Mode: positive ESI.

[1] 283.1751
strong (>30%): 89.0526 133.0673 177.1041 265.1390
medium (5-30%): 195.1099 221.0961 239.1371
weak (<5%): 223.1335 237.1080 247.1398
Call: Composition C12H27O7+; not identified further. A better scan would help confirm this. Much of the strong signal is not assigned to this ion. Elutes at 3.0 min.

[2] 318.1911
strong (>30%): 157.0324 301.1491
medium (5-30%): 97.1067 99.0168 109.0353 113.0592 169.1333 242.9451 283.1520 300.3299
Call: Composition C15H28NO6+; not identified further. A better scan would help confirm this. Elutes at 3.0 min.

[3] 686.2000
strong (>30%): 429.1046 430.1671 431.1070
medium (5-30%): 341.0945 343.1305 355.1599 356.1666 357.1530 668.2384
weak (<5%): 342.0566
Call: Likely siloxane background ion. A better scan would help confirm this. Elutes at 1.6 min.

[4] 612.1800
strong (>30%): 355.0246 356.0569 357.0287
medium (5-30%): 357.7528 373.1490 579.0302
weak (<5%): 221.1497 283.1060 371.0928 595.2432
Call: Likely siloxane background ion. A better scan would help confirm this. Elutes at 2.2 min.

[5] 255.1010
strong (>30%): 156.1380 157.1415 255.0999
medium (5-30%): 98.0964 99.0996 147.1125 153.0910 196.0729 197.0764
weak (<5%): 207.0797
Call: Tentative composition C8H19N2O5S+. A better scan would help confirm this. Elutes at 2.7 min.

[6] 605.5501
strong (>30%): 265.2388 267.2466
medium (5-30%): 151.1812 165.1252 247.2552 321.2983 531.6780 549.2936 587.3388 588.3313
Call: Tentative composition C39H73O4+. Much of the strong signal is not assigned to this ion. Elutes at 2.9 min.

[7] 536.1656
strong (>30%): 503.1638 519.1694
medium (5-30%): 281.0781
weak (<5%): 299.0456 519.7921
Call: Likely siloxane background ion. A better scan would help confirm this. Elutes at 2.2 min.

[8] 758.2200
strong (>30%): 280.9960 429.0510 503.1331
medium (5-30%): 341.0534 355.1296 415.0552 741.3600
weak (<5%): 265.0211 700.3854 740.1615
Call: Likely siloxane background ion. A better scan would help confirm this. Elutes at 2.5 min.

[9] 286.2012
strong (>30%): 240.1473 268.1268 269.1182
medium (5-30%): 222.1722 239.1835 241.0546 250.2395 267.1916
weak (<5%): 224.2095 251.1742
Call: Tentative composition C15H28NO4+. This ion alone may not settle the call. Much of the strong signal is not assigned to this ion. Elutes at 2.8 min.

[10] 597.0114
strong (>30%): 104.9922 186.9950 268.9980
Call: Probably not a sample metabolite as such: salt cluster ion, C14H21O14Na8+. Elutes at 3.1 min.

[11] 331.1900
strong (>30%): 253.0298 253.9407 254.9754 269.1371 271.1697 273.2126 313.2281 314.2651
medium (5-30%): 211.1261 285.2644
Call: Tentative composition C20H27O4+. Much of the strong signal is not assigned to this ion. Elutes at 1.8 min.

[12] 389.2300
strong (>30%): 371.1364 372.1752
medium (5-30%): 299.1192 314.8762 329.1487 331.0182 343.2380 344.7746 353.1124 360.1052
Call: Tentative composition C21H34NaO5+. A better scan would help confirm this. Much of the strong signal is not assigned to this ion. Elutes at 1.7 min.

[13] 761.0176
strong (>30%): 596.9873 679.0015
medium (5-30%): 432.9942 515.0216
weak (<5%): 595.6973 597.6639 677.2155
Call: Probably not a sample metabolite as such: salt cluster ion, C18H27O18Na10+. A better scan would help confirm this. Elutes at 3.1 min.

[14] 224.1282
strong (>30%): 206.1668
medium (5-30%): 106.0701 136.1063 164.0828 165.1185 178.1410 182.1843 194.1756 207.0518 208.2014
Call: Tentative composition C12H18NO3+. A better scan would help confirm this. Much of the strong signal is not assigned to this ion. Elutes at 1.6 min.

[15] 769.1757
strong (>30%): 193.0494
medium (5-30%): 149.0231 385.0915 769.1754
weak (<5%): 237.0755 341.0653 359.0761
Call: Tentative composition C40H33O16+. Elutes at 2.8 min.
Assigned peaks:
  m/z 769.1754 precursor
  m/z 385.0915 C20H17O8+
  m/z 193.0494 C10H9O4+
  m/z 149.0231 C8H5O3+
Ranked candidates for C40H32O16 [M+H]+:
  O=C1OCCOC(=O)c2ccc(cc2)C(=O)OCCOC(=O)c2ccc(cc2)C(=O)OCCOC(=O)c2ccc(cc2)C(=O)OCCOC(=O)c2ccc1cc2: 33%
  other: 67%

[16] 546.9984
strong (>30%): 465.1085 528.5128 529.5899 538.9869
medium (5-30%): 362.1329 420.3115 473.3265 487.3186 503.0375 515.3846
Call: Likely inorganic or metal-containing ion. A better scan would help confirm this. Elutes at 3.3 min.

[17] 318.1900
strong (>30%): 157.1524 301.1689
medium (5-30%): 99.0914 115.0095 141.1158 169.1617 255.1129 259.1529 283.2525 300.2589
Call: Tentative composition C15H28NO6+. A better scan would help confirm this. Much of the strong signal is not assigned to this ion. Elutes at 1.6 min.

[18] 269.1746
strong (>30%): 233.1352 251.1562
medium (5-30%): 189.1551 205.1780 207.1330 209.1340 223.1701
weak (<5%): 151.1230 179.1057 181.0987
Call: Composition C15H25O4+; not identified further. A better scan would help confirm this. Much of the strong signal is not assigned to this ion. Elutes at 2.8 min.

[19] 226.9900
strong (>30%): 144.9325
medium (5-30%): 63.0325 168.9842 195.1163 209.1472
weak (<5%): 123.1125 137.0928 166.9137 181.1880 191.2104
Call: Likely inorganic or metal-containing ion. A better scan would help confirm this. Elutes at 3.2 min.

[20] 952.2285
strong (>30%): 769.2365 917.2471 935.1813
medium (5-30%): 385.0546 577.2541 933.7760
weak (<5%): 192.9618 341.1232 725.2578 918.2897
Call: Tentative composition C48H42NO20+. A better scan would help confirm this. Elutes at 2.8 min.

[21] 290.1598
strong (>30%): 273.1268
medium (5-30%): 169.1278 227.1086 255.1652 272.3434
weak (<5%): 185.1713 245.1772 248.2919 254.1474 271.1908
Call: Composition C13H24NO6+; not identified further. A better scan would help confirm this. Much of the strong signal is not assigned to this ion. Elutes at 1.8 min.

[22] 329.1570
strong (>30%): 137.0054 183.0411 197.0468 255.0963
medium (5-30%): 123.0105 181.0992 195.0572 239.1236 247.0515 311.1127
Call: Tentative composition C14H26NaO7+. A better scan would help confirm this. Much of the strong signal is not assigned to this ion. Elutes at 3.1 min.

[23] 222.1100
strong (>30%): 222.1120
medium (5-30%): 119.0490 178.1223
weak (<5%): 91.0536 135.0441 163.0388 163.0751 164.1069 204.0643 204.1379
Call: C12H16NO3+; most likely C12H15NO3 as [M+H]+. No structure assigned. Elutes at 2.6 min.
Assigned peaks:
  m/z 222.1120 precursor
  m/z 178.1223 C11H16NO+
  m/z 163.0751 C10H11O2+
  m/z 163.0388 C9H7O3+
  m/z 135.0441 C8H7O2+
  m/z 119.0490 C8H7O+
  m/z 91.0536 C7H7+

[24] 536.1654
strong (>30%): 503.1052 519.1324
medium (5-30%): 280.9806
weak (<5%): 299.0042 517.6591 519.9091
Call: Likely siloxane background ion. A better scan would help confirm this. Elutes at 3.3 min.

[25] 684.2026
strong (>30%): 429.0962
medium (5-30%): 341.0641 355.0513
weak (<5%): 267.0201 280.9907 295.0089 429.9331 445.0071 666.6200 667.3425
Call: Likely siloxane background ion. A better scan would help confirm this. Elutes at 2.3 min.

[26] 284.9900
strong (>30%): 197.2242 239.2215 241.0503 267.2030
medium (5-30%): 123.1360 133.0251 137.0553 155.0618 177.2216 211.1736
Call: Likely inorganic or metal-containing ion. A better scan would help confirm this. Elutes at 3.3 min.

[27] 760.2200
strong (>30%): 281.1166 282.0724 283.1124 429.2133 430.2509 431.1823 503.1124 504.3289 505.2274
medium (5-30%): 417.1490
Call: Likely siloxane background ion. A better scan would help confirm this. Elutes at 1.9 min.

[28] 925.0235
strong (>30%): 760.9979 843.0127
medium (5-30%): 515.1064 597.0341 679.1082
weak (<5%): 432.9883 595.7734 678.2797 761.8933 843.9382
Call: Probably not a sample metabolite as such: salt cluster ion, C22H33O22Na12+. A better scan would help confirm this. Elutes at 3.2 min.

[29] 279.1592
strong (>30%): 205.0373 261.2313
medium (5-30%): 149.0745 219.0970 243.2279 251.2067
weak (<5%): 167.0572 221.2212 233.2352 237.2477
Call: Composition C16H23O4+; not identified further. A better scan would help confirm this. Much of the strong signal is not assigned to this ion. Elutes at 2.5 min.

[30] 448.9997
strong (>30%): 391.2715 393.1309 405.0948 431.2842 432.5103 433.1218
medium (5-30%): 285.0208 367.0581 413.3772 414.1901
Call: Likely inorganic or metal-containing ion. A better scan would help confirm this. Elutes at 3.3 min.

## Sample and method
Species: Homo sapiens
MS platform: LTQ Orbitrap Velos
Study design: Lipidomics of primary human airway epithelial cells infected with recombinant icMERS-CoV or mock-treated, sampled over a 0 to 48 h time course. The design compares infected with time-matched mock cells to define the host lipid response.
Method: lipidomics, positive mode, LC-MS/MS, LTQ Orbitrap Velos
Treatment: icMERS-CoV infection
Time: 0 h
Extract: MPLEx chloroform/methanol, lipid phase
Material: primary human airway epithelial cells
Study: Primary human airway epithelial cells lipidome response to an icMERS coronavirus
